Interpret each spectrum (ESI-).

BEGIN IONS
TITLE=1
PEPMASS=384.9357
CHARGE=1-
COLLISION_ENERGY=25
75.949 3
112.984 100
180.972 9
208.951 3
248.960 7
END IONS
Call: Likely salt cluster ion: C6O6F9Na2-. Retention time: 16.5 min.

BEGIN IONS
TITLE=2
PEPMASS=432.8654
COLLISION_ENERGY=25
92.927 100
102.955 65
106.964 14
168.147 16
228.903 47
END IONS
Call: Reads as inorganic or metal-containing ion. Retention time: 16.5 min.

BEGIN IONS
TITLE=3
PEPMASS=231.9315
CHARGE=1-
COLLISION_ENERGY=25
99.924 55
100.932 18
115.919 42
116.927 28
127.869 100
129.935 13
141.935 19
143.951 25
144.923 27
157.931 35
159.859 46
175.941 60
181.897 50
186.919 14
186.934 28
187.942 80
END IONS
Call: Reads as inorganic or metal-containing ion. Retention time: 16.5 min.

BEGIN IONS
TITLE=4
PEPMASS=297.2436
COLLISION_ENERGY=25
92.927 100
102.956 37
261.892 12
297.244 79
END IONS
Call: Ion formula C18H33O3-; adduct and structure open. A better scan would help confirm this. Some main peaks are unassigned, so the spectrum may be mixed. The spectrum may be mixed. Retention time: 16.5 min.

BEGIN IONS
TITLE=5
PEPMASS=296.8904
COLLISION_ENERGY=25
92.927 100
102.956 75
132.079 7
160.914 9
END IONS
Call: Likely salt cluster ion: C3H3O6Cl2Na4-. A better scan would help confirm this. Retention time: 16.5 min.

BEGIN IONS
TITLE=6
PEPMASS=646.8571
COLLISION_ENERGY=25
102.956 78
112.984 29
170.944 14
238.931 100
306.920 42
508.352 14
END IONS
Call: Reads as inorganic or metal-containing ion. Retention time: 16.5 min.

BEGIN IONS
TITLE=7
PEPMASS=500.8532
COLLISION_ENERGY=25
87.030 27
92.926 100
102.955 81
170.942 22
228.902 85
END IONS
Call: Reads as inorganic or metal-containing ion. A better scan would help confirm this. Retention time: 16.5 min.

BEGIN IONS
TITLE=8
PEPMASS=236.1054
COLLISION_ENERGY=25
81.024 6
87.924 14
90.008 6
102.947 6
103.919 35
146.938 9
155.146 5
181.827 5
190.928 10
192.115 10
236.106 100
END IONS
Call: Reads as inorganic or metal-containing ion. The spectrum may be mixed. Retention time: 16.5 min.

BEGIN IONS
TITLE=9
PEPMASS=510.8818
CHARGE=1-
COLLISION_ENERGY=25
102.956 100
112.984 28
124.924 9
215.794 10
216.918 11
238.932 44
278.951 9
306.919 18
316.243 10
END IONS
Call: Reads as inorganic or metal-containing ion. Retention time: 16.5 min.

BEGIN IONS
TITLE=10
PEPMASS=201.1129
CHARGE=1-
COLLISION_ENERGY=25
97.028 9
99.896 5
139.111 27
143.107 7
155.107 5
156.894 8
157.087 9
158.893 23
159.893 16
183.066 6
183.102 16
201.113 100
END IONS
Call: Ion formula probably C10H17O4-. The call may need more than this one scan. The spectrum may be mixed. Retention time: 16.5 min.

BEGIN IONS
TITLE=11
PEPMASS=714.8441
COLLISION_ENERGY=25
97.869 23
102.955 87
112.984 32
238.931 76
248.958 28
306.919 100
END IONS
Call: Likely salt cluster ion: C10H10O20ClNa10-. Retention time: 16.5 min.

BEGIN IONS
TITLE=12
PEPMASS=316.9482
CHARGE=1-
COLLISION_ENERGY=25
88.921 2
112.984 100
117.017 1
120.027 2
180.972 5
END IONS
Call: Reads as inorganic or metal-containing ion. Retention time: 16.6 min.

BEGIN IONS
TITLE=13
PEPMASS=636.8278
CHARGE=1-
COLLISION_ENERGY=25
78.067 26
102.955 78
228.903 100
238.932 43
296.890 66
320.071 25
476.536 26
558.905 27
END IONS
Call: Reads as inorganic or metal-containing ion. Retention time: 16.5 min.

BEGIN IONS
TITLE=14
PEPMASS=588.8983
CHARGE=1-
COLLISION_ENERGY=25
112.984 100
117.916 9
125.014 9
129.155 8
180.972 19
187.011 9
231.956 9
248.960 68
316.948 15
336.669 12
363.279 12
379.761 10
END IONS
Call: Reads as inorganic or metal-containing ion. Retention time: 16.5 min.

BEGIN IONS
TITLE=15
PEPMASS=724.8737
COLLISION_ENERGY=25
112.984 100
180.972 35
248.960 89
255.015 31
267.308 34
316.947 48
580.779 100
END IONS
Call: Likely salt cluster ion: C11H7O18F6Na8-. Retention time: 16.5 min.

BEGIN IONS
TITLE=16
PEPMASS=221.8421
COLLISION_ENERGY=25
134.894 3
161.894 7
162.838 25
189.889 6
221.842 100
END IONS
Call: Reads as inorganic or metal-containing ion. Retention time: 16.5 min.

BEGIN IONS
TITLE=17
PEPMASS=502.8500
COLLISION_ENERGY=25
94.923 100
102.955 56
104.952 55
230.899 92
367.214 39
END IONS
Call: Reads as inorganic or metal-containing ion. Retention time: 16.5 min.

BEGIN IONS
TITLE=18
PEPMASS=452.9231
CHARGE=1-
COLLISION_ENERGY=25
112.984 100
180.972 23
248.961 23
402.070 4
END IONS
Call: Reads as inorganic or metal-containing ion. Retention time: 16.5 min.

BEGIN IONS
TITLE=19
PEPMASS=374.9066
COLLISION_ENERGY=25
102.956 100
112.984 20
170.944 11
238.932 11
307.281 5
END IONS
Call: Likely salt cluster ion: C5H5O10ClNa5-. Retention time: 16.5 min.

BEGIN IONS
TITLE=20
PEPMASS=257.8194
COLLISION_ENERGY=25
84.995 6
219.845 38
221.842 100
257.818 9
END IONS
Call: Reads as inorganic or metal-containing ion. A better scan would help confirm this. Retention time: 16.5 min.

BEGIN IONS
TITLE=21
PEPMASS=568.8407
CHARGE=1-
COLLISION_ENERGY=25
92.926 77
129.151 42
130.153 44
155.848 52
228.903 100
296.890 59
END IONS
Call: Reads as inorganic or metal-containing ion. Retention time: 16.5 min.

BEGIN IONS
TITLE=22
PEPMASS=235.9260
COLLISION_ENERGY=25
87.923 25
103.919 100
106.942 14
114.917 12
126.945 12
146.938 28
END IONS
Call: Reads as inorganic or metal-containing ion. Retention time: 16.5 min.

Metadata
Source: Homo sapiens
Acquired on: Thermo Q Exactive Orbitrap
This injection: blank injection
Method: negative ion mode
Strain: RCC4
Genotype: control shRNA (shNC)
Extract: methanol-chloroform lipid extraction
Medium: DMEM with 10% fetal bovine serum
Material: renal cancer cells
Dataset: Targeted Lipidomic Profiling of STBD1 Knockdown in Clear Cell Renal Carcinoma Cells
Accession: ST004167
